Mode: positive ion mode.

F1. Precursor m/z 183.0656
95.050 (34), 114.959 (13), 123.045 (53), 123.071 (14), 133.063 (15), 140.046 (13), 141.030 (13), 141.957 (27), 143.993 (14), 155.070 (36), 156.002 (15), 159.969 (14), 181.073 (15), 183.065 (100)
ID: Ion formula C9H11O4+; adduct and structure open. Eluted at 2.8 min.

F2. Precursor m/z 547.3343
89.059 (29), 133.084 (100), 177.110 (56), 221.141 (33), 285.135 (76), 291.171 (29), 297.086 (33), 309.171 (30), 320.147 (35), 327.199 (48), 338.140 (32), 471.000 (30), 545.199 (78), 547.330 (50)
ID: Ion formula probably C24H51O13+. A better scan would help confirm this. Much of the strong signal is not assigned to this ion. Eluted at 2.9 min.

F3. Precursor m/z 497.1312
121.029 (4, C7H5O2+), 155.070 (11, C8H11O3+), 167.075 (6), 181.050 (100, C9H9O4+), 182.051 (11), 199.058 (19, C9H11O5+), 267.157 (5), 271.086 (4), 325.094 (14, C15H17O8+ (loss of C7H8O5)), 343.102 (21, C15H19O9+ (loss of C7H6O4)), 416.163 (4), 495.264 (5)
ID: Likely formula C22H24O13 ([M+H]+, ion C22H25O13+). (p = 0.93). Eluted at 3.0 min.
Chance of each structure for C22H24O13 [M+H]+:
- 0.24 COc1cc(C(=O)OCC2OC(Oc3ccc(O)c(C(=O)O)c3)C(O)C(O)C2O)cc(OC)c1O
- 0.76 something else

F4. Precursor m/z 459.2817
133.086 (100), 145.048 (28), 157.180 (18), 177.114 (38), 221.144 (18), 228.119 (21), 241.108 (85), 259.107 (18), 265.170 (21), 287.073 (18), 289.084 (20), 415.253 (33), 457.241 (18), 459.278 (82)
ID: Ion formula probably C20H43O11+. A better scan would help confirm this. Eluted at 2.7 min.

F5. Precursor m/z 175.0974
87.081 (7, C5H11O+ (loss of C3H4O3)), 88.954 (7), 96.089 (7), 110.871 (6), 111.082 (11), 119.045 (6), 133.969 (6), 146.018 (8), 154.064 (7), 157.086 (100, C8H13O3+ (loss of H2O)), 158.000 (6), 158.090 (12), 163.078 (9), 175.097 (45, C8H15O4+ (precursor))
ID: Likely formula C8H14O4 ([M+H]+, ion C8H15O4+). (p = 0.77). Eluted at 2.8 min.
Chance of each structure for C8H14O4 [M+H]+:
- 0.11 2-[(2S,3R)-2-hydroxy-2-methyloxolan-3-yl]propanoic acid, CC(C(=O)O)C1CCOC1(C)O
- 0.89 something else

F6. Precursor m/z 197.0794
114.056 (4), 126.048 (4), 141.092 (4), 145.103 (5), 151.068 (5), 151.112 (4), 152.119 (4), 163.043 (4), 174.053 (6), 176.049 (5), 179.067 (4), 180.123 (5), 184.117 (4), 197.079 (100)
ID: Ion formula probably C10H13O4+. A better scan would help confirm this. Eluted at 2.8 min.

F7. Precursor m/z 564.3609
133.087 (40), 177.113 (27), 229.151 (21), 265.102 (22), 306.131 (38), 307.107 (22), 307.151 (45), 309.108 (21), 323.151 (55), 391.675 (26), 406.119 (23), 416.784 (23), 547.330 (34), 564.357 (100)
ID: Ion formula probably C24H54NO13+. A better scan would help confirm this. Eluted at 2.9 min.

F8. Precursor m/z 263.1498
111.046 (15), 129.054 (8, C6H9O3+ (loss of C6H14O3)), 157.068 (9), 158.994 (9), 173.080 (100, C8H13O4+ (loss of C4H10O2)), 191.089 (13), 210.160 (8), 211.116 (10, C8H19O6+ (loss of C4H4)), 243.005 (8), 243.098 (9), 245.138 (32, C12H21O5+ (loss of H2O)), 245.184 (14), 253.075 (9), 255.121 (9)
ID: Ion formula probably C12H23O6+. A better scan would help confirm this. (p = 0.62). Eluted at 2.8 min.

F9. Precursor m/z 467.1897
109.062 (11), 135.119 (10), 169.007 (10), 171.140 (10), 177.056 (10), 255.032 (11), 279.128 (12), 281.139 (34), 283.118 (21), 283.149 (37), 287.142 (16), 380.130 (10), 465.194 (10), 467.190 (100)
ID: Ion formula probably C21H32NaO10+. Another ion of the same compound would help confirm this. Eluted at 2.6 min.

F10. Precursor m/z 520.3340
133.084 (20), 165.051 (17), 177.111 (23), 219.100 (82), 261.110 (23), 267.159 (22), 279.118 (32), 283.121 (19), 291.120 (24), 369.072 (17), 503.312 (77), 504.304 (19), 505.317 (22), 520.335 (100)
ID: Ion formula probably C22H50NO12+. A better scan would help confirm this. Eluted at 2.8 min.

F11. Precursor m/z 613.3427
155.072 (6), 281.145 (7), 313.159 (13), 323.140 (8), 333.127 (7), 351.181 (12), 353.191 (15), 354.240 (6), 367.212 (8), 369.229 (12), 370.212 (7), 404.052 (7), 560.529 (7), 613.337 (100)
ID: Ion formula probably C26H54NaO14+. Another ion of the same compound would help confirm this. Eluted at 2.9 min.

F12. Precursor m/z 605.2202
194.045 (8), 219.072 (8), 243.067 (9, C14H11O4+), 249.108 (9, C12H18NaO4+), 265.149 (9), 275.072 (16), 307.127 (8, C18H20NaO3+), 353.192 (11), 365.121 (8), 391.112 (9), 502.099 (8), 515.187 (8), 565.976 (9), 605.221 (100, C28H38NaO13+ (precursor))
ID: Ion formula probably C28H38NaO13+. A better scan would help confirm this. (p = 0.73). Eluted at 2.7 min.
Chance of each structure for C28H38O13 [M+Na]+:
- 0.30 Lyoniresinol 9'-glucoside, COc1cc(C2c3c(cc(OC)c(O)c3OC)CC(CO)C2COC2OC(CO)C(O)C(O)C2O)cc(OC)c1O
- 0.04 Lyoniresinol 9-glucoside, COc1cc(C2c3c(cc(OC)c(O)c3OC)CC(COC3OC(CO)C(O)C(O)C3O)C2CO)cc(OC)c1O
- 0.03 COc1cc(C2c3c(cc(OC)c(OC)c3O)CC(COC3OC(CO)C(O)C(O)C3O)C2CO)cc(O)c1OC
- 0.63 something else

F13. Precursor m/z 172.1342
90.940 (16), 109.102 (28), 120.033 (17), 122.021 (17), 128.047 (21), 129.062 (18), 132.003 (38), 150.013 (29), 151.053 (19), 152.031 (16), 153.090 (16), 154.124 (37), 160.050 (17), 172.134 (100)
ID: Ion formula probably C9H18NO2+. Much of the strong signal is not assigned to this ion. Eluted at 2.7 min.

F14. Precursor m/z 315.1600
149.066 (11), 161.098 (9, C11H13O+ (loss of C8H10O3)), 211.074 (66, C14H11O2+ (loss of C5H12O2)), 212.077 (21), 223.073 (12), 225.093 (15, C15H13O2+ (loss of C4H10O2)), 226.098 (13), 237.090 (11, C16H13O2+ (loss of C3H10O2)), 241.086 (15, C15H13O3+ (loss of C4H10O)), 250.108 (9), 279.139 (100, C19H19O2+ (loss of 2 H2O)), 280.140 (33), 297.147 (38, C19H21O3+ (loss of H2O)), 298.150 (14)
ID: Likely formula C19H22O4 ([M+H]+, ion C19H23O4+). (p = 0.74). Eluted at 2.8 min.

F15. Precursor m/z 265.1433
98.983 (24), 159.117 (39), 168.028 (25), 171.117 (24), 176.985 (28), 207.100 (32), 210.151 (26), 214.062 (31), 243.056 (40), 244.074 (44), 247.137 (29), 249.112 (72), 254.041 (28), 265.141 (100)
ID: Ion formula probably C15H21O4+. Much of the strong signal is not assigned to this ion. Eluted at 2.6 min.

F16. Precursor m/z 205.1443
95.088 (12), 97.065 (36, C6H9O+ (loss of C4H12O3)), 99.080 (11, C6H11O+ (loss of C4H10O3)), 128.026 (9), 141.092 (100, C8H13O2+ (loss of C2H8O2)), 141.116 (14), 142.092 (9), 159.102 (7, C8H15O3+ (loss of C2H6O)), 177.091 (7), 183.065 (7), 187.133 (30, C10H19O3+ (loss of H2O)), 195.061 (8), 195.091 (8), 205.146 (18)
ID: Likely formula C10H20O4 ([M+H]+, ion C10H21O4+). (p = 0.87). Eluted at 2.8 min.

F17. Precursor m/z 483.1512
181.050 (100, C9H9O4+), 182.051 (17), 183.054 (11), 199.059 (8, C9H11O5+), 231.060 (14), 234.082 (7), 249.086 (9), 258.019 (8), 267.153 (16), 334.112 (7), 343.104 (23, C15H19O9+ (loss of C7H8O3)), 344.017 (7), 457.135 (8, C20H25O12+ (loss of C2H2)), 481.256 (11)
ID: Ion formula probably C22H27O12+. A better scan would help confirm this. (p = 0.63). Eluted at 2.9 min.
Chance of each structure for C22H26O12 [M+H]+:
- 0.11 4-Hydroxy-2-methoxyphenol 1-O-(6-O-syringoyl)glucoside, COc1cc(O)ccc1OC1OC(COC(=O)c2cc(OC)c(O)c(OC)c2)C(O)C(O)C1O
- 0.06 COc1cc(OC2OC(COC(=O)c3cc(OC)c(O)c(OC)c3)C(O)C(O)C2O)ccc1O
- 0.83 something else

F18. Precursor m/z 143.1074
79.055 (12, C6H7+ (loss of C2H8O2)), 83.084 (12, C6H11+ (loss of C2H4O2)), 83.927 (17), 84.959 (16), 97.102 (57, C7H13+ (loss of CH2O2)), 97.991 (13), 98.066 (10), 98.102 (10), 107.086 (12, C8H11+ (loss of 2 H2O)), 120.955 (10), 125.097 (100, C8H13O+ (loss of H2O)), 125.985 (11), 126.104 (12), 143.108 (52, C8H15O2+ (precursor))
ID: Likely formula C8H14O2 ([M+H]+, ion C8H15O2+). (p = 0.78). Eluted at 2.8 min.
Chance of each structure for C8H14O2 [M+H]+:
- 0.32 CCCC1CCCC(=O)O1
- 0.05 gamma-Octanolactone, CCCCC1CCC(=O)O1
- 0.63 something else

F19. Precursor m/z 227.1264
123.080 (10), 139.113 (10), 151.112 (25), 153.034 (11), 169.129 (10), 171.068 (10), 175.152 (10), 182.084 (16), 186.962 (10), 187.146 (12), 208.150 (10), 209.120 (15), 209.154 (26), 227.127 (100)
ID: Ion formula C10H20NaO4+; adduct and structure open. Another ion of the same compound would help confirm this. Eluted at 2.8 min.

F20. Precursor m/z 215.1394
109.099 (28, C8H13+ (loss of C2H6N2O3)), 127.085 (13, C6H11N2O+ (loss of C4H8O2)), 131.116 (13, C6H15N2O+ (loss of C4H4O2)), 144.055 (12), 154.121 (87, C9H16NO+ (loss of CH3NO2)), 155.118 (13, C8H15N2O+ (loss of C2H4O2)), 172.134 (100, C9H18NO2+ (loss of HNCO)), 173.130 (23, C8H17N2O2+ (loss of C2H2O)), 184.084 (17), 191.100 (12), 196.104 (13), 197.129 (31, C10H17N2O2+ (loss of H2O)), 206.066 (13), 215.138 (18, C10H19N2O3+ (precursor))
ID: Ion formula probably C10H19N2O3+. (p = 0.85). Eluted at 2.6 min.
Chance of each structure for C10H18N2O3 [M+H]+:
- 0.11 Dethiobiotin, CC1NC(=O)NC1CCCCCC(=O)O
- 0.89 something else

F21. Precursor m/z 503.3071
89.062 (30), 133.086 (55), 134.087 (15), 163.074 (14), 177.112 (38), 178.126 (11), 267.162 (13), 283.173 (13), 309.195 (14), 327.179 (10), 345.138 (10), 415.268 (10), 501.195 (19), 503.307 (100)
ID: Likely undecaethylene glycol, OCCOCCOCCOCCOCCOCCOCCOCCOCCOCCOCCO (C22H46O12, [M+H]+). Eluted at 2.8 min.

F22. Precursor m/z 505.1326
133.101 (26, C10H13+), 134.104 (12), 147.124 (11), 177.163 (18, C13H21+), 181.051 (14, C9H9O4+), 183.057 (13), 191.140 (43, C11H20NaO+), 209.153 (68), 247.088 (18), 267.156 (22), 277.095 (13), 292.044 (11), 415.250 (11), 505.131 (100, C22H26NaO12+ (precursor))
ID: Ion formula probably C22H26NaO12+. Another ion of the same compound would help confirm this. (p = 0.57). Eluted at 2.9 min.

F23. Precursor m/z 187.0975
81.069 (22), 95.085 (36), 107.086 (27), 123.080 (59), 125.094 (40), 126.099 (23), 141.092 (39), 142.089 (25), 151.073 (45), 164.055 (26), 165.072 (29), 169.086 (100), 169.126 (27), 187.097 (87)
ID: Ion formula probably C9H15O4+. Eluted at 2.5 min.

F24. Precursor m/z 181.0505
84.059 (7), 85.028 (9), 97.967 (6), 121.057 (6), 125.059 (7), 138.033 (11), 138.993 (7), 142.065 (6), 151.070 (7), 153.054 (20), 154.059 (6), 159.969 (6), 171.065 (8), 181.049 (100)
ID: Ion formula probably C9H9O4+. Eluted at 2.9 min.

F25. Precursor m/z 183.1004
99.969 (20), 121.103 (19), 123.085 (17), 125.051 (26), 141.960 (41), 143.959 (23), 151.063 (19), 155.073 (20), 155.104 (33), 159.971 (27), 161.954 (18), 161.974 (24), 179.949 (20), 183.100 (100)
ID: Ion formula probably C10H15O3+. A better scan would help confirm this. Much of the strong signal is not assigned to this ion. Eluted at 2.8 min.

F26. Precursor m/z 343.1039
97.028 (5, C5H5O2+), 123.043 (5, C7H7O2+), 140.044 (4), 165.057 (5), 181.050 (100, C9H9O4+ (loss of C6H10O5)), 182.055 (16), 193.049 (6, C10H9O4+ (loss of C5H10O5)), 199.063 (19), 226.115 (5), 283.161 (5), 325.096 (9), 325.200 (5), 326.088 (5), 341.193 (10)
ID: Ion formula probably C15H19O9+. A better scan would help confirm this. (p = 0.63). Eluted at 2.9 min.

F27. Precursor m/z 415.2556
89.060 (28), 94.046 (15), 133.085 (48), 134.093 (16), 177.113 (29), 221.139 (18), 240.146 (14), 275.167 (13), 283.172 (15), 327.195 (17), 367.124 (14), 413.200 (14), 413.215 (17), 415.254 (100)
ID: Likely Nonaethylene glycol, OCCOCCOCCOCCOCCOCCOCCOCCOCCO (C18H38O10, [M+H]+). Eluted at 2.6 min.

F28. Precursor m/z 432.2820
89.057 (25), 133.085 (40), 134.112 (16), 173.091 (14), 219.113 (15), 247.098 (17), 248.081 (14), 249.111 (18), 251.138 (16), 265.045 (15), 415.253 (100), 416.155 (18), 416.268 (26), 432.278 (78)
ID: Ion formula probably C18H42NO10+. A better scan would help confirm this. Much of the strong signal is not assigned to this ion. Eluted at 2.6 min.

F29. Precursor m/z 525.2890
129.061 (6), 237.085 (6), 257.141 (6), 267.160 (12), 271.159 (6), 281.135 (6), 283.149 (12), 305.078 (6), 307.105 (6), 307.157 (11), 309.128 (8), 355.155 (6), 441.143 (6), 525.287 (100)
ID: Ion formula probably C22H46NaO12+. Another ion of the same compound would help confirm this. Eluted at 2.7 min.

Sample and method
Source: Homo sapiens
Mass spectrometer: maXis
Extract: ethanol-water (1:1)
Method: maXis Impact, ESI positive
Time: 4 months after first collection (Time2)
Material: phone surface swab
Dataset: Trace detection 10 volunteers 4 months later Time2
Repository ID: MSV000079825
